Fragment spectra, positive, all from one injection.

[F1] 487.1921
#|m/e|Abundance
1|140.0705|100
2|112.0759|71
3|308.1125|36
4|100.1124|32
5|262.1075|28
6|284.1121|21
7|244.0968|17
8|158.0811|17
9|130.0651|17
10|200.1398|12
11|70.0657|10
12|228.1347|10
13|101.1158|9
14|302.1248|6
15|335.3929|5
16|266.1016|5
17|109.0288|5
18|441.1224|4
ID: Tentative composition C21H31N2O11+. Retention time: 238 s.
Assigned peaks: 70.0657 C4H8N+; 100.1124 C6H14N+; 109.0288 C6H5O2+; 112.0759 C6H10NO+; 130.0651 C9H8N+; 140.0705 C7H10NO2+; 158.0811 C7H12NO3+; 244.0968 C14H14NO3+; 262.1075 C14H16NO4+; 266.1016 C13H16NO5+; 284.1121 C13H18NO6+; 302.1248 C13H20NO7+; 308.1125 C15H18NO6+

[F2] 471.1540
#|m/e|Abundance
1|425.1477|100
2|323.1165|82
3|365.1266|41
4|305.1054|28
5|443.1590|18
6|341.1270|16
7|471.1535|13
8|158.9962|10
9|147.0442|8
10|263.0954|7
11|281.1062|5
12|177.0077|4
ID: Neutral losses: CO to 443.1590, CH2O2 to 425.1477. Tentative formulas, best first: C18H31O12S+ (88% of fragment height); C19H27N4O8S+ (95% of fragment height). Retention time: 238 s.

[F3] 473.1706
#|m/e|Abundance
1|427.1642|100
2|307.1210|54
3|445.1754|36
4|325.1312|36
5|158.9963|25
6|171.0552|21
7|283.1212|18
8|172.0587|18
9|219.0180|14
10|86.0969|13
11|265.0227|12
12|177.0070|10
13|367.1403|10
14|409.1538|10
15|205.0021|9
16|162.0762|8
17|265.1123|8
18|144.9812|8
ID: Reads as metal adduct ion. Retention time: 243 s.

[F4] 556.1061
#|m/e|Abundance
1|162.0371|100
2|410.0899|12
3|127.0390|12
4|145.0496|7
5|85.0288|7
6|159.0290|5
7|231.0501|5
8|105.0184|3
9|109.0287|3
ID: Tentative formulas, best first: C30H22NO8S+ (97% of fragment height). Top candidate: [M+H]+ of C30H21NO8S. If C30H22NO8S+: assigned ions: 231.0501 C9H11O7+, 162.0371 C9H8NS+, 159.0290 C6H7O5+, 145.0496 C6H9O4+, 127.0390 C6H7O3+, 85.0288 C4H5O2+. Retention time: 243 s.

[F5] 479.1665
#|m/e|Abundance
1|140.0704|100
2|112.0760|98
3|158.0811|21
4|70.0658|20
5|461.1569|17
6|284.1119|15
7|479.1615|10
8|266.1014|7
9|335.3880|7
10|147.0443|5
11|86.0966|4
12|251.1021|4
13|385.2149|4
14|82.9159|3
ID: Neutral losses: H2O to 461.1569. Tentative formulas, best first: C22H27N2O10+ (82% of fragment height). If C22H27N2O10+: fragments: 461.1569 C22H25N2O9+, 284.1119 C13H18NO6+, 266.1014 C13H16NO5+, 251.1021 C12H15N2O4+, 158.0811 C7H12NO3+, 147.0443 C9H7O2+, 140.0704 C7H10NO2+, 112.0760 C6H10NO+, 86.0966 C5H12N+, 70.0658 C4H8N+. Retention time: 244 s.

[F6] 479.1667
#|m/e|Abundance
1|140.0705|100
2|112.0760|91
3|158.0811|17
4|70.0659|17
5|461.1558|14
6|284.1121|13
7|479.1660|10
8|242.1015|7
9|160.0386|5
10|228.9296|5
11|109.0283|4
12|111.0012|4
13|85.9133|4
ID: Neutral losses: H2O to 461.1558. Tentative formulas, best first: C22H27N2O10+ (82% of fragment height). Top candidate: [M+H]+ of C22H26N2O10. If C22H27N2O10+: peaks explained: 461.1558 C22H25N2O9+, 284.1121 C13H18NO6+, 242.1015 C11H16NO5+, 160.0386 C9H6NO2+, 158.0811 C7H12NO3+, 140.0705 C7H10NO2+, 112.0760 C6H10NO+, 109.0283 C6H5O2+, 70.0659 C4H8N+. Retention time: 245 s.

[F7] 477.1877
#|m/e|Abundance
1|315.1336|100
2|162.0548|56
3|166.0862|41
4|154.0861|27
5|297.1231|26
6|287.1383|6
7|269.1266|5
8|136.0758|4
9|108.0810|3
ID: Neutral losses: C6H10O5 to 315.1336, C6H12O6 to 297.1231. Tentative formulas, best first: C23H29N2O9+ (91% of fragment height); C24H33N2O4S2+ (91% of fragment height). Retention time: 254 s.

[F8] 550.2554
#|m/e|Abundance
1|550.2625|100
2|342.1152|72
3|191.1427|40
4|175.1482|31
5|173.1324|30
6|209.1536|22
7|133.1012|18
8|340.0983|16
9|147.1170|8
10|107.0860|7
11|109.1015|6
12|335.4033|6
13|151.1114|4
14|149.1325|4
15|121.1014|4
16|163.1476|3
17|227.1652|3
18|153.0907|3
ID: Low-mass fragments fit 173.1324 C13H17+, 149.1325 C11H17+, 147.1170 C11H15+, 133.1012 C10H13+, 121.1014 C9H13+, 109.1015 C8H13+, 107.0860 C8H11+. Retention time: 261 s.

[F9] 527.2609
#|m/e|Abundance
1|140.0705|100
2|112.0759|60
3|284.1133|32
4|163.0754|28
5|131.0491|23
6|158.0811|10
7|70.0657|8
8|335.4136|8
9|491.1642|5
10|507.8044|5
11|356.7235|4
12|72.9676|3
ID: Low-mass fragments fit 112.0759 C6H10NO+, 70.0657 C4H8N+. Tentative formulas, best first: C25H39N2O10+ (76% of fragment height). Retention time: 262 s.

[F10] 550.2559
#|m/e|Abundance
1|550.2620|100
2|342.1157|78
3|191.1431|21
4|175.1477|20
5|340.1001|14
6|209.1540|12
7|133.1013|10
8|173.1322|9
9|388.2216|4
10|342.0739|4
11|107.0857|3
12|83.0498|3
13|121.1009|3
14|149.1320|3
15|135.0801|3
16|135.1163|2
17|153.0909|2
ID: Low-mass fragments fit 173.1322 C13H17+, 133.1013 C10H13+. Retention time: 262 s.

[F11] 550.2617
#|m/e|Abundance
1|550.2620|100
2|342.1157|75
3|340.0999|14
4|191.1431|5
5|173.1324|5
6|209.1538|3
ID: Low-mass fragments fit 173.1324 C13H17+. Tentative formulas, best first: C26H41NNaO10+ (100% of fragment height); C32H40NO5S+ (94% of fragment height). Retention time: 263 s.

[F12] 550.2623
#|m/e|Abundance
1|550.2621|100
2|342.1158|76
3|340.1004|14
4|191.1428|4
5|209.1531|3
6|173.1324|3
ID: Tentative formulas, best first: C26H41NNaO10+ (100% of fragment height); C32H40NO5S+ (96% of fragment height). Retention time: 263 s.

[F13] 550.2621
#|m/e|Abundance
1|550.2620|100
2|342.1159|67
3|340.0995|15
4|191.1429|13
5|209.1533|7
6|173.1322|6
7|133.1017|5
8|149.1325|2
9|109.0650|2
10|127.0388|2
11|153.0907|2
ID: Low-mass fragments fit 173.1322 C13H17+, 133.1017 C10H13+. Tentative formulas, best first: C32H40NO5S+ (95% of fragment height); C26H41NNaO10+ (95% of fragment height). Retention time: 264 s.

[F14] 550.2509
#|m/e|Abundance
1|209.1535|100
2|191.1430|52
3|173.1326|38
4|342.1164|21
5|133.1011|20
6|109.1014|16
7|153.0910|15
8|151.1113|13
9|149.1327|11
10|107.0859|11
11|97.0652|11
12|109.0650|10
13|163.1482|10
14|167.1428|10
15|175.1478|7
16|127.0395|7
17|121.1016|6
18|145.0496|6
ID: Tentative composition C24H40NO13+. This scan alone may not settle the call. Retention time: 267 s.
Assigned peaks: 97.0652 C6H9O+; 107.0859 C8H11+; 109.0650 C7H9O+; 109.1014 C8H13+; 121.1016 C9H13+; 127.0395 C6H7O3+; 133.1011 C10H13+; 145.0496 C6H9O4+; 149.1327 C11H17+; 151.1113 C10H15O+; 153.0910 C9H13O2+; 163.1482 C12H19+; 167.1428 C11H19O+; 173.1326 C13H17+; 175.1478 C13H19+; 191.1430 C13H19O+; 209.1535 C13H21O2+

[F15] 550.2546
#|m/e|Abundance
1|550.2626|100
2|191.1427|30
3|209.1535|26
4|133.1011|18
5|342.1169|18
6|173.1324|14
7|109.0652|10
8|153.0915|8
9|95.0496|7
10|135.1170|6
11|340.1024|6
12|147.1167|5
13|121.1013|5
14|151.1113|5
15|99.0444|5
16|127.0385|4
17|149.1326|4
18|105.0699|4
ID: Low-mass fragments fit 173.1324 C13H17+, 149.1326 C11H17+, 147.1167 C11H15+, 135.1170 C10H15+, 133.1011 C10H13+, 121.1013 C9H13+, 109.0652 C7H9O+, 105.0699 C8H9+, 99.0444 C5H7O2+, 95.0496 C6H7O+. Retention time: 269 s.

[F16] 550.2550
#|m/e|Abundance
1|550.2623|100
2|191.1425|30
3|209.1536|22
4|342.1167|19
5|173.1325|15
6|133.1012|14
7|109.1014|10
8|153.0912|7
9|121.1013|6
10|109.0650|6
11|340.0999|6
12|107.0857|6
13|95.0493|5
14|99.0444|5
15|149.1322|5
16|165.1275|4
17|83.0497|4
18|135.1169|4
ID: Low-mass fragments fit 173.1325 C13H17+, 149.1322 C11H17+, 135.1169 C10H15+, 133.1012 C10H13+, 121.1013 C9H13+, 109.1014 C8H13+, 109.0650 C7H9O+, 107.0857 C8H11+, 99.0444 C5H7O2+, 95.0493 C6H7O+, 83.0497 C5H7O+. Retention time: 270 s.

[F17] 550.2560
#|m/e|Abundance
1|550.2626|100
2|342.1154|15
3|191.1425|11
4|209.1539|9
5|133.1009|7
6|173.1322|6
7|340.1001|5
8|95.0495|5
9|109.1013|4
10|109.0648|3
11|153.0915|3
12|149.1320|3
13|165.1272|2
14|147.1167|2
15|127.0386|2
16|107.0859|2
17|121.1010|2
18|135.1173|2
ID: Low-mass fragments fit 173.1322 C13H17+, 149.1320 C11H17+, 147.1167 C11H15+, 135.1173 C10H15+, 133.1009 C10H13+, 121.1010 C9H13+, 109.1013 C8H13+, 107.0859 C8H11+, 95.0495 C6H7O+. Retention time: 270 s.

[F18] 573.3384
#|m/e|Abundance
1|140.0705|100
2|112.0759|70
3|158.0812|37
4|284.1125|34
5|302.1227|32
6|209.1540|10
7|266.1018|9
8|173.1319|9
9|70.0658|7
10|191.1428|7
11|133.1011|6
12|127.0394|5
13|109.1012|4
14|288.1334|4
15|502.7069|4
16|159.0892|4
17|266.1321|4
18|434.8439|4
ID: Tentative composition C28H49N2O10+. Retention time: 271 s.
Assigned peaks: 70.0658 C4H8N+; 109.1012 C8H13+; 112.0759 C6H10NO+; 127.0394 C6H7O3+; 133.1011 C10H13+; 140.0705 C7H10NO2+; 158.0812 C7H12NO3+; 173.1319 C13H17+; 191.1428 C13H19O+; 209.1540 C13H21O2+; 266.1018 C13H16NO5+; 284.1125 C13H18NO6+; 302.1227 C13H20NO7+

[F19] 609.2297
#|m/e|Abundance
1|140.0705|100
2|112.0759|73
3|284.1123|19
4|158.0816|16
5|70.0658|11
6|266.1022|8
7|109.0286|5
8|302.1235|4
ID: Tentative composition C28H37N2O13+. This ion alone may not settle the call. Retention time: 272 s.
Assigned peaks: 70.0658 C4H8N+; 109.0286 C6H5O2+; 112.0759 C6H10NO+; 140.0705 C7H10NO2+; 158.0816 C7H12NO3+; 266.1022 C13H16NO5+; 284.1123 C13H18NO6+

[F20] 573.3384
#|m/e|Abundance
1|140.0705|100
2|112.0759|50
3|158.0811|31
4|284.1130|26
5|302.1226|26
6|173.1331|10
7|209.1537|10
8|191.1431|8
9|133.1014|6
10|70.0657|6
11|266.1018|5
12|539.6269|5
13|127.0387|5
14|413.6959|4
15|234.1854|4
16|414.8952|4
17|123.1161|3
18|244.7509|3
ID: Tentative composition C28H49N2O10+. Retention time: 272 s.
Assigned peaks: 70.0657 C4H8N+; 112.0759 C6H10NO+; 127.0387 C6H7O3+; 133.1014 C10H13+; 140.0705 C7H10NO2+; 158.0811 C7H12NO3+; 173.1331 C13H17+; 191.1431 C13H19O+; 209.1537 C13H21O2+; 266.1018 C13H16NO5+; 284.1130 C13H18NO6+; 302.1226 C13H20NO7+

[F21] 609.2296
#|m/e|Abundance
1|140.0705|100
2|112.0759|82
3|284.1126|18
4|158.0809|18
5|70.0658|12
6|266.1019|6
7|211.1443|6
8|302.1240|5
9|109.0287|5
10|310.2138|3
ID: Low-mass fragments fit 112.0759 C6H10NO+, 70.0658 C4H8N+. Tentative formulas, best first: C28H37N2O13+ (92% of fragment height). Retention time: 273 s.

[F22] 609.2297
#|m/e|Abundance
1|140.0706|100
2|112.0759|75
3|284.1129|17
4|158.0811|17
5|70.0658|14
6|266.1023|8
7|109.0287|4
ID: Low-mass fragments fit 112.0759 C6H10NO+, 70.0658 C4H8N+. Tentative formulas, best first: C28H37N2O13+ (95% of fragment height). Retention time: 274 s.

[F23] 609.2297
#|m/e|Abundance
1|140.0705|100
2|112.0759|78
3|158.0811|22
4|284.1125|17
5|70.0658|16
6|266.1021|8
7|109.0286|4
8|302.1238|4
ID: Low-mass fragments fit 112.0759 C6H10NO+, 70.0658 C4H8N+. Often a marker: 70.0658 (proline immonium); isomers are possible. Tentative formulas, best first: C28H37N2O13+ (100% of fragment height). Retention time: 274 s.

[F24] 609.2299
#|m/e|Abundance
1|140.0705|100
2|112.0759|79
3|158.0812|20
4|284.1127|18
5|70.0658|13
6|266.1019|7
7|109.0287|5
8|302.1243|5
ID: Low-mass fragments fit 112.0759 C6H10NO+, 70.0658 C4H8N+. Tentative formulas, best first: C28H37N2O13+ (100% of fragment height). Retention time: 275 s.

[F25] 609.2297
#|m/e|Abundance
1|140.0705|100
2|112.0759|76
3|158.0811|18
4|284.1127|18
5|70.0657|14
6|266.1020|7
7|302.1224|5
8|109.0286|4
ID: Low-mass fragments fit 112.0759 C6H10NO+, 70.0657 C4H8N+. Tentative formulas, best first: C28H37N2O13+ (100% of fragment height). Retention time: 276 s.

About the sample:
Sample origin: Brassica oleracea
Instrument: Orbitrap Fusion
Study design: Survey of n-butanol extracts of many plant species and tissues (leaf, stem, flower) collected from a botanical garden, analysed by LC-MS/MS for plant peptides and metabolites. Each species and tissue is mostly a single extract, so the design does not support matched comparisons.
Material: leaf
Setting: botanical garden, adult live plants
Dataset: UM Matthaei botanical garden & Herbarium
Keywords: Plant peptides
